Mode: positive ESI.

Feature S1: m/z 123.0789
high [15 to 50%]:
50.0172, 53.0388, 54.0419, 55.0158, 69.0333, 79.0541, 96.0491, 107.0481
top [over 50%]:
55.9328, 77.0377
Ion formula probably C8H11O+. Much of the strong signal is not assigned to this ion. RT 1675 s.

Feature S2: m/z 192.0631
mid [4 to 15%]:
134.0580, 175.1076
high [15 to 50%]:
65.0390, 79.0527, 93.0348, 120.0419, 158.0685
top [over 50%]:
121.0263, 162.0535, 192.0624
Mass differences fit CH2O to 162.0535. Fragments with one fitting formula: 65.0390 C5H5+. Formula: undetermined. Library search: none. RT 1677 s.

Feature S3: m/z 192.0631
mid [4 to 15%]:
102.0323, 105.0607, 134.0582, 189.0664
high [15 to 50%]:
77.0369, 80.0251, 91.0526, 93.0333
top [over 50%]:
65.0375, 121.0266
Ion formula probably C10H10NO3+. This spectrum alone may not be enough to confirm it. (p = 0.68). RT 1677 s.
Peak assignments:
65.0375 = C5H5+
77.0369 = C6H5+
80.0251 = C5H4O+•
91.0526 = C7H7+
93.0333 = C6H5O+ (loss of C4H5NO2)
102.0323 = C7H4N+ (loss of C3H6O3)
121.0266 = C7H5O2+ (loss of C3H5NO)
134.0582 = C8H8NO+ (loss of C2H2O2)

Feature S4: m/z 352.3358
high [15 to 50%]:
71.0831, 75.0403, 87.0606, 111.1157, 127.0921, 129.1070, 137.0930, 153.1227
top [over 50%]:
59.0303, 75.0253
Fragments with one fitting formula: 111.1157 C8H15+. Formula: undetermined. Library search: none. RT 1678 s.

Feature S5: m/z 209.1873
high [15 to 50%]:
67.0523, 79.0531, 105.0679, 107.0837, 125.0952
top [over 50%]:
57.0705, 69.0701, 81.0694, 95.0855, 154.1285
Ion formula probably C14H25O+. RT 1679 s.

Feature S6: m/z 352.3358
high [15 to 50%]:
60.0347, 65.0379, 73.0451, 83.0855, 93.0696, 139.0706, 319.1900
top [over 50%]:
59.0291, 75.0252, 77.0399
Fragments with one fitting formula: 93.0696 C7H9+, 83.0855 C6H11+, 65.0379 C5H5+. Formula: undetermined. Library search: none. RT 1682 s.

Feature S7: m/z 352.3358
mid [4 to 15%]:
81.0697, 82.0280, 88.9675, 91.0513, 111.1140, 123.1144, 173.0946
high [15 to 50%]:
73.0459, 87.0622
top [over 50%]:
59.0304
Fragments with one fitting formula: 82.0280 C4H4NO+, 81.0697 C6H9+. Formula: undetermined. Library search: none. RT 1683 s.

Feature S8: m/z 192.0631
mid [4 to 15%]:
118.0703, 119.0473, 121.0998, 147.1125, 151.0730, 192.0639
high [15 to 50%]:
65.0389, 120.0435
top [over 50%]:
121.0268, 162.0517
Mass differences fit CH2O to 162.0517. Fragments with one fitting formula: 65.0389 C5H5+. Formula: undetermined. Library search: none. RT 1683 s.

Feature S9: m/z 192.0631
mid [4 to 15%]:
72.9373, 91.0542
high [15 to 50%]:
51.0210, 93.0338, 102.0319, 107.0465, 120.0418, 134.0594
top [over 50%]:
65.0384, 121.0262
Ion formula probably C10H10NO3+. This spectrum alone may not be enough to confirm it. (p = 0.59). RT 1684 s.
Peak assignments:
65.0384 = C5H5+
91.0542 = C7H7+
93.0338 = C6H5O+ (loss of C4H5NO2)
102.0319 = C7H4N+ (loss of C3H6O3)
134.0594 = C8H8NO+ (loss of C2H2O2)

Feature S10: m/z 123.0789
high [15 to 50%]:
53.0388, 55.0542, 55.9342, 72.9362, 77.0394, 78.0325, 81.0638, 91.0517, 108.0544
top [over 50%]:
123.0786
Ion formula probably C8H11O+. Much of the strong signal is not assigned to this ion. RT 1684 s.

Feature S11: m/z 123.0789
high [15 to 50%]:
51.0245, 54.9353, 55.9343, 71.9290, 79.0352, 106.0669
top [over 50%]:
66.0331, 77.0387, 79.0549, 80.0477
Ion formula probably C8H11O+. Much of the strong signal is not assigned to this ion. RT 1685 s.

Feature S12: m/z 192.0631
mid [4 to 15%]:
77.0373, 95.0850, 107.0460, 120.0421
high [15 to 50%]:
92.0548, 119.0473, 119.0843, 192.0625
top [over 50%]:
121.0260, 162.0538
Ion formula probably C10H10NO3+. Much of the strong signal is not assigned to this ion. RT 1687 s.

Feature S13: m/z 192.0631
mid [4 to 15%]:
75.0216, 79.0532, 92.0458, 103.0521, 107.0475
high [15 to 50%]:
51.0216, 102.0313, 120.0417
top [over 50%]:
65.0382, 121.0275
Ion formula probably C10H10NO3+. (p = 0.57). RT 1688 s.
Peak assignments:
51.0216 = C4H3+
65.0382 = C5H5+
79.0532 = C6H7+
107.0475 = C7H7O+ (loss of C3H3NO2)
121.0275 = C7H5O2+ (loss of C3H5NO)

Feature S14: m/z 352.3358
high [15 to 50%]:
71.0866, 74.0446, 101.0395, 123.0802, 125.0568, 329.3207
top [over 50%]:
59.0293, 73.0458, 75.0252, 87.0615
Fragments with one fitting formula: 123.0802 C8H11O+. Formula: undetermined. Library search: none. RT 1689 s.

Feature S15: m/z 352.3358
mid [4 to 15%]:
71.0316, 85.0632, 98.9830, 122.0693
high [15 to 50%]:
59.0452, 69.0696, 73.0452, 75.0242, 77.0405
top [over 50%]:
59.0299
Fragments with one fitting formula: 69.0696 C5H9+. Formula: undetermined. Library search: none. RT 1689 s.

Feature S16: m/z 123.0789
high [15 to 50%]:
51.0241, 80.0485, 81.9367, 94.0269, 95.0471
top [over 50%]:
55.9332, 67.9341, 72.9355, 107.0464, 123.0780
Ion formula probably C8H11O+. A better scan would help confirm this. Much of the strong signal is not assigned to this ion. RT 1690 s.

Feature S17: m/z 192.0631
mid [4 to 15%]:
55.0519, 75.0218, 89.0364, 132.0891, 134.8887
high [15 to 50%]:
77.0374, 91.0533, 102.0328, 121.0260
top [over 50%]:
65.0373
Ion C10H10NO3+, likely [M+H]+ of C10H9NO3; structure open. A better scan would help confirm this. (p = 0.73). RT 1693 s.
Peak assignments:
65.0373 = C5H5+
77.0374 = C6H5+
91.0533 = C7H7+
102.0328 = C7H4N+ (loss of C3H6O3)

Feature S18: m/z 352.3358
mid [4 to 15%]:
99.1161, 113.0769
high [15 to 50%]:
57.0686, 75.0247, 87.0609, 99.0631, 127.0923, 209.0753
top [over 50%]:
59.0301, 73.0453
Fragments with one fitting formula: 99.1161 C7H15+, 57.0686 C4H9+. Formula: undetermined. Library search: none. RT 1693 s.

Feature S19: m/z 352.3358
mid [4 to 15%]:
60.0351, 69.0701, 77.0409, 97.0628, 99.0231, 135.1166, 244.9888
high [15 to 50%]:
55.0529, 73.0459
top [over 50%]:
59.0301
Fragments with one fitting formula: 135.1166 C10H15+, 69.0701 C5H9+, 55.0529 C4H7+. Formula: undetermined. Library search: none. RT 1694 s.

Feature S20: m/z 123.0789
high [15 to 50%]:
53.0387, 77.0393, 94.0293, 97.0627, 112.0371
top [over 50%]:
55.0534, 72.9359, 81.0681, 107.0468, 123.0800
The ion is C8H11O+. A better scan would help confirm this. RT 1695 s.

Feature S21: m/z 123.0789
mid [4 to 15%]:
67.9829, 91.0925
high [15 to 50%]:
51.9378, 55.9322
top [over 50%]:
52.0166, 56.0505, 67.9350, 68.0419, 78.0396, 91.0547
The ion is C8H11O+. A better scan would help confirm this. Much of the strong signal is not assigned to this ion. RT 1695 s.

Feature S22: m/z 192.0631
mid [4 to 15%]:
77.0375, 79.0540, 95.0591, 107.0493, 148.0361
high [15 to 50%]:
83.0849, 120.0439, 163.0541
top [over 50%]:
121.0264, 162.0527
Ion C10H10NO3+, likely [M+H]+ of C10H9NO3; structure open. A better scan would help confirm this. (p = 0.77). RT 1698 s.
Peak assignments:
77.0375 = C6H5+
79.0540 = C6H7+
120.0439 = C7H6NO+ (loss of C3H4O2)
121.0264 = C7H5O2+ (loss of C3H5NO)
162.0527 = C9H8NO2+ (loss of CH2O)

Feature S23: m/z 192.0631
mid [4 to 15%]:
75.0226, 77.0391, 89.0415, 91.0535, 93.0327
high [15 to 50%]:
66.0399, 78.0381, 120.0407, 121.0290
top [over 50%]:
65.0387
Ion formula probably C10H10NO3+. A better scan would help confirm this. RT 1699 s.

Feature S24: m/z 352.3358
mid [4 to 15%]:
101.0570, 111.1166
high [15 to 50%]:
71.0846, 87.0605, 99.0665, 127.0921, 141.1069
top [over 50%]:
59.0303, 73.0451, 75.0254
Fragments with one fitting formula: 111.1166 C8H15+, 71.0846 C5H11+. Formula: undetermined. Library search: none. RT 1699 s.

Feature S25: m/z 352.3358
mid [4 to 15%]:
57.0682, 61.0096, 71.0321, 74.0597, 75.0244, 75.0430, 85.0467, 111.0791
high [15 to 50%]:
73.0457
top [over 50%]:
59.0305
Fragments with one fitting formula: 75.0430 C3H7O2+, 74.0597 C3H8NO+. Formula: undetermined. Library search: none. RT 1700 s.

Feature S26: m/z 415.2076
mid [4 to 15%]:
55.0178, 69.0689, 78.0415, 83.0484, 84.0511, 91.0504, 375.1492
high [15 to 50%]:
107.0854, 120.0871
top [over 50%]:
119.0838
Ion C24H31O6+, likely [M+H]+ of C24H30O6; structure open. (p = 0.75). RT 1702 s.
Peak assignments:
55.0178 = C3H3O+
69.0689 = C5H9+
83.0484 = C5H7O+
107.0854 = C8H11+
119.0838 = C9H11+

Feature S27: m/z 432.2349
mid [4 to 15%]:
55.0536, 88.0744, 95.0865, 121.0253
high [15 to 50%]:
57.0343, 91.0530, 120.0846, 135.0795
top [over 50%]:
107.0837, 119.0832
Ion formula probably C24H34NO6+. A better scan would help confirm this. RT 1703 s.

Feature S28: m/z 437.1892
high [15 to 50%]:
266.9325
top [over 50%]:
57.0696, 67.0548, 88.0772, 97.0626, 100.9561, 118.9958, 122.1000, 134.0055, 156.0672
Ion formula probably C24H30NaO6+. A better scan would help confirm this. RT 1704 s.

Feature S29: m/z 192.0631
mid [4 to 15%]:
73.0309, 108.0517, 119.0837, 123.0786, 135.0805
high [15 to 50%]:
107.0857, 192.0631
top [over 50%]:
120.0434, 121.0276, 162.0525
Ion C10H10NO3+, likely [M+H]+ of C10H9NO3; structure open. A better scan would help confirm this. (p = 0.73). RT 1707 s.
Peak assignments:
120.0434 = C7H6NO+ (loss of C3H4O2)
121.0276 = C7H5O2+ (loss of C3H5NO)
192.0631 = C10H10NO3+ (precursor)

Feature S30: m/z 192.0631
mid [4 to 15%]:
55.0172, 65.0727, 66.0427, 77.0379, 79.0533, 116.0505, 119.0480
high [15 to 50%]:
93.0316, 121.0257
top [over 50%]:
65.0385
Ion formula probably C10H10NO3+. A better scan would help confirm this. (p = 0.71). RT 1708 s.
Peak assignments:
55.0172 = C3H3O+
65.0385 = C5H5+
77.0379 = C6H5+
79.0533 = C6H7+
93.0316 = C6H5O+ (loss of C4H5NO2)
119.0480 = C8H7O+ (loss of C2H3NO2)

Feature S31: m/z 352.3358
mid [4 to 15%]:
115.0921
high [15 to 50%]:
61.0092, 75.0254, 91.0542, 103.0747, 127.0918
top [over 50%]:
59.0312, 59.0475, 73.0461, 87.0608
Fragments with one fitting formula: 91.0542 C7H7+. Formula: undetermined. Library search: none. RT 1708 s.

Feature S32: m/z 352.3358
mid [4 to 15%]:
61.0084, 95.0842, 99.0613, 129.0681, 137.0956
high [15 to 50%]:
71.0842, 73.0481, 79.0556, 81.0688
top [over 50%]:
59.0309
Fragments with one fitting formula: 137.0956 C9H13O+, 129.0681 C10H9+, 95.0842 C7H11+, 81.0688 C6H9+, 71.0842 C5H11+. Formula: undetermined. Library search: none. RT 1709 s.

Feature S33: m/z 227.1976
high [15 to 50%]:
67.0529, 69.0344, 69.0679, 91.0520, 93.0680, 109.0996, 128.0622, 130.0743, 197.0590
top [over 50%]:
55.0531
Ion C14H27O2+, likely [M+H]+ of C14H26O2; structure open. A better scan would help confirm this. (p = 0.87). RT 1712 s.
Peak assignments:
55.0531 = C4H7+
67.0529 = C5H7+
93.0680 = C7H9+
109.0996 = C8H13+

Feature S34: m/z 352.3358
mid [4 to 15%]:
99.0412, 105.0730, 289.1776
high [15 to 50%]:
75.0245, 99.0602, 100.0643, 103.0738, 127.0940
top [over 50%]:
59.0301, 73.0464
Formula: undetermined. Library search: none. RT 1712 s.

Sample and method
Mass spectrometer: 6520 Quadrupole Time-of-Flight LC/MS
Study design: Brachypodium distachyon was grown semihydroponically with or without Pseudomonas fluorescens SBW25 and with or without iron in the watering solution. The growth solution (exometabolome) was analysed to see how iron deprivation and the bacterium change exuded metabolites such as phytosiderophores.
Run details: run type: blank
Dataset: Exometabolome of Brachypodium and rhizosphere Pseudomonas fluorescens with and without Fe
